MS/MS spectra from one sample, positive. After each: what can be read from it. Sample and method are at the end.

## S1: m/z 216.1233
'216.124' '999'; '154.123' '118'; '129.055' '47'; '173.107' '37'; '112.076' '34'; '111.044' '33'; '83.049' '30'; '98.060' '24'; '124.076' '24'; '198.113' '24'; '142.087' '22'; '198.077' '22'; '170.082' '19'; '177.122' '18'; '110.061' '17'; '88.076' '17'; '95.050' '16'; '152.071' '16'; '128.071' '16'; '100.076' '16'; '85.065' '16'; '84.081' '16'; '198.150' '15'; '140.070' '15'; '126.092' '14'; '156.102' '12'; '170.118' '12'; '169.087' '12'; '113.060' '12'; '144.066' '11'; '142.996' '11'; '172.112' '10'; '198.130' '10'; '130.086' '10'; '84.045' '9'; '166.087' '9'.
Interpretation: C10H18NO4+; most likely C10H17NO4 as [M+H]+. No structure assigned. Retention time: 133 s.
Annotated peaks: 83.049 C5H7O+; 84.045 C4H6NO+; 84.081 C5H10N+; 85.065 C5H9O+; 88.076 C4H10NO+; 95.050 C6H7O+; 98.060 C5H8NO+; 100.076 C5H10NO+; 110.061 C6H8NO+; 111.044 C6H7O2+; 112.076 C6H10NO+; 113.060 C6H9O2+; 124.076 C7H10NO+ (C3H8O3 lost); 126.092 C7H12NO+ (C3H6O3 lost); 128.071 C6H10NO2+ (C4H8O2 lost); 129.055 C6H9O3+ (C4H9NO lost); 130.086 C6H12NO2+ (C4H6O2 lost); 140.070 C7H10NO2+ (C3H8O2 lost); 142.087 C7H12NO2+ (C3H6O2 lost); 144.066 C6H10NO3+ (C4H8O lost); 152.071 C8H10NO2+ (C2H8O2 lost); 154.123 C9H16NO+ (CH2O3 lost); 156.102 C8H14NO2+ (C2H4O2 lost); 166.087 C9H12NO2+ (CH6O2 lost); 169.087 C9H13O3+ (CH5NO lost); 170.082 C8H12NO3+ (C2H6O lost); 170.118 C9H16NO2+ (CH2O2 lost); 198.113 C10H16NO3+ (H2O lost); 216.124 precursor

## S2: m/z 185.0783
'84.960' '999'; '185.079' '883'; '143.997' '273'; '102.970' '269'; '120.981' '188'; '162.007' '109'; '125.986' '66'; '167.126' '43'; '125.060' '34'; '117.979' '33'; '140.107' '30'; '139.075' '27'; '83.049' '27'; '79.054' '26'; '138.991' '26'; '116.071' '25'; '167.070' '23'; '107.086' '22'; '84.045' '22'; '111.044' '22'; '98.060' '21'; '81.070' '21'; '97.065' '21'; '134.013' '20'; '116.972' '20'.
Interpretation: Ion formula probably C7H14NaO4+. The call may need more than this one scan. Some main peaks are unassigned, so the spectrum may be mixed. Retention time: 74 s.

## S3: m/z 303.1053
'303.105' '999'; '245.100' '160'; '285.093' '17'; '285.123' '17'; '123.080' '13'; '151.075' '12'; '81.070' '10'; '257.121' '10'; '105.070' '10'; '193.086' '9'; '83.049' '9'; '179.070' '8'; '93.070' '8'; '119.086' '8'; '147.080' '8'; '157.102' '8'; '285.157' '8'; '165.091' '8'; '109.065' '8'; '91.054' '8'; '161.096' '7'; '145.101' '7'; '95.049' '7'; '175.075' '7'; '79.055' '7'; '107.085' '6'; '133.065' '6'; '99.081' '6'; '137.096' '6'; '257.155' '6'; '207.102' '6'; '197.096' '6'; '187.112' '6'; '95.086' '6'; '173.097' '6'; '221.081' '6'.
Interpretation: C11H20NaO8+; most likely C11H20O8 as [M+Na]+. No structure assigned. A better scan would help confirm this. Retention time: 209 s.
Annotated peaks: 79.055 C6H7+; 81.070 C6H9+; 83.049 C5H7O+; 91.054 C7H7+; 93.070 C7H9+; 95.049 C6H7O+; 105.070 C8H9+; 107.085 C8H11+; 109.065 C7H9O+; 119.086 C9H11+; 123.080 C8H11O+; 133.065 C9H9O+; 147.080 C10H11O+; 151.075 C9H11O2+; 161.096 C11H13O+; 165.091 C10H13O2+; 179.070 C10H11O3+; 245.100 C9H18NaO6+ (C2H2O2 lost); 303.105 precursor

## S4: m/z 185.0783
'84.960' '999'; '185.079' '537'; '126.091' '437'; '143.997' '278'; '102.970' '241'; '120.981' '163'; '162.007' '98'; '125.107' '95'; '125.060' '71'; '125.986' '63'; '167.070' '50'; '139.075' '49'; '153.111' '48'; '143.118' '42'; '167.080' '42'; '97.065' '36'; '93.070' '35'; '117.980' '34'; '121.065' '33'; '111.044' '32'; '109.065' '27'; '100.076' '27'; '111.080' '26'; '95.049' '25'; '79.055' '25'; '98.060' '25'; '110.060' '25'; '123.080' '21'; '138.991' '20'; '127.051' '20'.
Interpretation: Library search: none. Formula: undetermined. Retention time: 132 s.

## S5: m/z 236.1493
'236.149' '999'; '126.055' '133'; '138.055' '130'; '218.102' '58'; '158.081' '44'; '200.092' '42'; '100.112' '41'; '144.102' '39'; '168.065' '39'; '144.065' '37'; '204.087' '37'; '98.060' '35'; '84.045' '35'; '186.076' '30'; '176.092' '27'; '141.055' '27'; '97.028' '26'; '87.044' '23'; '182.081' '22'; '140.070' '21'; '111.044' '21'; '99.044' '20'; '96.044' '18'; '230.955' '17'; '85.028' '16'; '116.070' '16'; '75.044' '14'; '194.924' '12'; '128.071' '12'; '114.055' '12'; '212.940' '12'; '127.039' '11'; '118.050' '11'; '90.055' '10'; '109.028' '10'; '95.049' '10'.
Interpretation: C10H22NO5+; most likely C10H21NO5 as [M+H]+. No structure assigned. A better scan would help confirm this. Retention time: 45 s.
Annotated peaks: 75.044 C3H7O2+; 84.045 C4H6NO+; 85.028 C4H5O2+; 87.044 C4H7O2+; 90.055 C3H8NO2+; 95.049 C6H7O+; 96.044 C5H6NO+; 97.028 C5H5O2+; 98.060 C5H8NO+; 99.044 C5H7O2+; 100.112 C6H14N+; 109.028 C6H5O2+; 111.044 C6H7O2+; 114.055 C5H8NO2+; 116.070 C5H10NO2+; 118.050 C4H8NO3+; 126.055 C6H8NO2+; 127.039 C6H7O3+; 128.071 C6H10NO2+; 138.055 C7H8NO2+ (C3H14O3 lost); 140.070 C7H10NO2+ (C3H12O3 lost); 141.055 C7H9O3+ (C3H13NO2 lost); 144.102 C7H14NO2+ (C3H8O3 lost); 158.081 C7H12NO3+ (C3H10O2 lost); 176.092 C7H14NO4+ (C3H8O lost); 236.149 precursor

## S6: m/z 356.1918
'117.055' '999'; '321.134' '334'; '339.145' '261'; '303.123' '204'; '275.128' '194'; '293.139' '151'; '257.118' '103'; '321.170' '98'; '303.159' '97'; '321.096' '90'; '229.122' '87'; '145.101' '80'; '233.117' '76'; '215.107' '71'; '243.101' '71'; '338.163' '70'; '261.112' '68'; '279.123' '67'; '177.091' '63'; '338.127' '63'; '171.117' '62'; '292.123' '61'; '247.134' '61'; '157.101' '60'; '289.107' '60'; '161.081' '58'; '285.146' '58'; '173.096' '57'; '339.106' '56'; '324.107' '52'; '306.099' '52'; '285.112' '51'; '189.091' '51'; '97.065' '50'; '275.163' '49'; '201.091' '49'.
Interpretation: [M+NH4]+ of C14H26O9; a weak lead is COC(=O)COCCOCCOCCOCCOCC(=O)OC or something close to it. Retention time: 290 s.

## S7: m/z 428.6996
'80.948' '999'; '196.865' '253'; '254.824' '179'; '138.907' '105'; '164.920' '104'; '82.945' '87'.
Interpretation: Reads as inorganic or metal-containing ion. Retention time: 38 s.

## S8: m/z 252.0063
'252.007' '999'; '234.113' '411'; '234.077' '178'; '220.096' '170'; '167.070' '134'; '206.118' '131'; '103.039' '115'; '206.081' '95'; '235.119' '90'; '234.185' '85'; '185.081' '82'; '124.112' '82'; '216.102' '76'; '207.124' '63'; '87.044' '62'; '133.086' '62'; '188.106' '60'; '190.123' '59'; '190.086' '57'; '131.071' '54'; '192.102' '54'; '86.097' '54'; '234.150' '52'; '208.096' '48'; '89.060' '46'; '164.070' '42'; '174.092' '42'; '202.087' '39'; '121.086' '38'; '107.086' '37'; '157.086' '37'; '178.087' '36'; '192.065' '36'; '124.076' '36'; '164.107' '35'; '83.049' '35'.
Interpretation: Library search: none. Formula: undetermined. Retention time: 186 s.

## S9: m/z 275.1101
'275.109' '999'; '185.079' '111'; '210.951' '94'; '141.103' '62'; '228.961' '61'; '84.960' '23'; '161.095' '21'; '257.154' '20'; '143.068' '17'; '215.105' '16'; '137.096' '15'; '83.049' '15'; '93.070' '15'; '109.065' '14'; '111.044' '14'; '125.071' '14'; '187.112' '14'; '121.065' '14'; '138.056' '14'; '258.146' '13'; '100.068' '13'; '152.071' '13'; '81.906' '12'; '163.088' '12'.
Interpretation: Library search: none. Formula: undetermined. Losses from the precursor: C5H8O4 to 143.068. Low-mass fragments fit 152.071 C8H10NO2+, 138.056 C7H8NO2+, 137.096 C9H13O+, 125.071 C6H9N2O+, 121.065 C8H9O+, 111.044 C6H7O2+, 109.065 C7H9O+, 93.070 C7H9+, 83.049 C5H7O+. Retention time: 92 s.

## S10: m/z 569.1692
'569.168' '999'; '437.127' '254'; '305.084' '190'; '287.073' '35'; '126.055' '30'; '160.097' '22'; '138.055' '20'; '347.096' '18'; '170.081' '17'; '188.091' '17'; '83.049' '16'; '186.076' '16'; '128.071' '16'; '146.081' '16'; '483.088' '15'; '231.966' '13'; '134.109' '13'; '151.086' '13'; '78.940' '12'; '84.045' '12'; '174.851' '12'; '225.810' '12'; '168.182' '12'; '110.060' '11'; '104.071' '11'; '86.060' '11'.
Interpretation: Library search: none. Formula: undetermined. Losses from the precursor: C5H8O4 to 437.127. Low-mass fragments fit 170.081 C8H12NO3+, 160.097 C7H14NO3+, 146.081 C6H12NO3+, 138.055 C7H8NO2+, 128.071 C6H10NO2+, 126.055 C6H8NO2+, 83.049 C5H7O+. Retention time: 52 s.

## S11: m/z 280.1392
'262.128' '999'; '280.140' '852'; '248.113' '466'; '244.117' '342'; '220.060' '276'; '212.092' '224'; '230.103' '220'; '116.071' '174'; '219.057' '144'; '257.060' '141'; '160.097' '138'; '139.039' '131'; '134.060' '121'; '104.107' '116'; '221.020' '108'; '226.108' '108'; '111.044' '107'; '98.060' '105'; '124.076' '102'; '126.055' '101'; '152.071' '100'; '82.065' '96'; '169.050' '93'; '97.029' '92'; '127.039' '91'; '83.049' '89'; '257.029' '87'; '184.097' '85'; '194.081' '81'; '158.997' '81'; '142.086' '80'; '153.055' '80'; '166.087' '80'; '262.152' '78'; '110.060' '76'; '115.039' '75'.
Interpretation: C11H22NO7+; most likely C11H21NO7 as [M+H]+. No structure assigned. Retention time: 43 s.
Annotated peaks: 82.065 C5H8N+; 83.049 C5H7O+; 97.029 C5H5O2+; 98.060 C5H8NO+; 104.107 C5H14NO+; 110.060 C6H8NO+; 111.044 C6H7O2+; 115.039 C5H7O3+; 116.071 C5H10NO2+; 124.076 C7H10NO+; 126.055 C6H8NO2+; 127.039 C6H7O3+; 134.060 C8H8NO+; 139.039 C7H7O3+; 142.086 C7H12NO2+; 152.071 C8H10NO2+; 153.055 C8H9O3+; 160.097 C7H14NO3+; 166.087 C9H12NO2+; 169.050 C8H9O4+; 184.097 C9H14NO3+ (C2H8O4 lost); 194.081 C10H12NO3+ (CH10O4 lost); 212.092 C10H14NO4+ (CH8O3 lost); 226.108 C11H16NO4+ (3 H2O lost); 230.103 C10H16NO5+ (CH6O2 lost); 248.113 C10H18NO6+ (CH4O lost); 262.128 C11H20NO6+ (H2O lost); 280.140 precursor

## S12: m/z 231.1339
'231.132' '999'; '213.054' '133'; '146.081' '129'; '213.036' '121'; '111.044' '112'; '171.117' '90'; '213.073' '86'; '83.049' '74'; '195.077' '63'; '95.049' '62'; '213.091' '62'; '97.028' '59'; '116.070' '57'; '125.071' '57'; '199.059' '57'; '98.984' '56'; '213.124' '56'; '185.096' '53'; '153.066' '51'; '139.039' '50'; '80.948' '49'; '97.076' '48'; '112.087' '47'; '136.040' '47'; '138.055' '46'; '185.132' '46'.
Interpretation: The ion is C10H19N2O4+. A better scan would help confirm this. Retention time: 40 s.

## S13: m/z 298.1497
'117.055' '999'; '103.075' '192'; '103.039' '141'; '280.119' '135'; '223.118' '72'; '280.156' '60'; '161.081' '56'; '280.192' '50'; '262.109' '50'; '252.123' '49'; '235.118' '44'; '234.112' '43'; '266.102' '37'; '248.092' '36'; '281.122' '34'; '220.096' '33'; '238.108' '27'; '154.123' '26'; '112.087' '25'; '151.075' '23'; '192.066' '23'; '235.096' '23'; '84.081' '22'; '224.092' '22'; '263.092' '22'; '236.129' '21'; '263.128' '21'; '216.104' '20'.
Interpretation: [M+NH4]+ of C11H20O8; best candidate, uncertain: COC(=O)COCCOCCOCCOCC(=O)O. Likely class: Carboxylic acids and derivatives. Retention time: 211 s.
Chance of each structure for C11H20O8 [M+NH4]+: COC(=O)COCCOCCOCCOCC(=O)O (0.54); none of these (0.46)
Annotated peaks: 103.039 C4H7O3+; 103.075 C5H11O2+; 117.055 C5H9O3+; 161.081 C7H13O4+; 223.118 C9H19O6+ (C2H5NO2 lost); 235.118 C10H19O6+ (CH5NO2 lost)

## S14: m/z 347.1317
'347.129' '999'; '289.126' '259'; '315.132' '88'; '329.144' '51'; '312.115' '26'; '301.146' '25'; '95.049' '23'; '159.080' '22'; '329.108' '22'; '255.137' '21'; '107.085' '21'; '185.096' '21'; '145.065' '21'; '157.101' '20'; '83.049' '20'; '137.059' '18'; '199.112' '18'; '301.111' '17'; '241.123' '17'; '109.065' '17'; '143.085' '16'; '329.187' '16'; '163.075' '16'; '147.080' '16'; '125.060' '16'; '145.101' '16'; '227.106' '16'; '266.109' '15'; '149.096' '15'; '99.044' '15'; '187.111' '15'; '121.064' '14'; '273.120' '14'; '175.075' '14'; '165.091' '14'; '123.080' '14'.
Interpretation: C13H24NaO9+; most likely C13H24O9 as [M+Na]+. No structure assigned. This ion alone may not settle the call. Retention time: 235 s.
Annotated peaks: 83.049 C5H7O+; 95.049 C6H7O+; 99.044 C5H7O2+; 107.085 C8H11+; 109.065 C7H9O+; 121.064 C8H9O+; 123.080 C8H11O+; 125.060 C7H9O2+; 137.059 C8H9O2+; 143.085 C11H11+; 145.065 C10H9O+; 147.080 C10H11O+; 149.096 C10H13O+; 157.101 C12H13+; 159.080 C11H11O+; 163.075 C10H11O2+; 165.091 C10H13O2+; 175.075 C11H11O2+; 185.096 C13H13O+; 187.111 C13H15O+; 289.126 C11H22NaO7+ (C2H2O2 lost); 347.129 precursor

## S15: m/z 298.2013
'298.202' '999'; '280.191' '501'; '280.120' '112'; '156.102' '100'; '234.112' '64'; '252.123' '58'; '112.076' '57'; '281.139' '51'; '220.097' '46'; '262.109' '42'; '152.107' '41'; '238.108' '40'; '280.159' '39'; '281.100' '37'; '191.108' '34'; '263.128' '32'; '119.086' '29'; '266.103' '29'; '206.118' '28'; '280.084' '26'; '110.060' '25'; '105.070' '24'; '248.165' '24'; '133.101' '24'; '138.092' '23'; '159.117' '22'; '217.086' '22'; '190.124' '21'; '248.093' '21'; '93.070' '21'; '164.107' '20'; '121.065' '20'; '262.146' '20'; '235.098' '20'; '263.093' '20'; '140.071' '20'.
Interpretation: C16H28NO4+; most likely C16H27NO4 as [M+H]+. No structure assigned. Retention time: 216 s.
Annotated peaks: 93.070 C7H9+; 105.070 C8H9+; 110.060 C6H8NO+; 112.076 C6H10NO+; 119.086 C9H11+; 121.065 C8H9O+; 133.101 C10H13+; 138.092 C8H12NO+; 152.107 C9H14NO+; 156.102 C8H14NO2+; 159.117 C12H15+; 164.107 C10H14NO+; 248.165 C15H22NO2+ (CH6O2 lost); 280.191 C16H26NO3+ (H2O lost); 298.202 precursor

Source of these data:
Source given for the study: environmental samples
Instrument: Q Exactive
Material: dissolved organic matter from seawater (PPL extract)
Extract: solid phase extraction (PPL), methanol
Method: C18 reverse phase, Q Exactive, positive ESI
Dataset: Lab ETNP 2017 and 2018
Tags: DOM, marine metabolomes
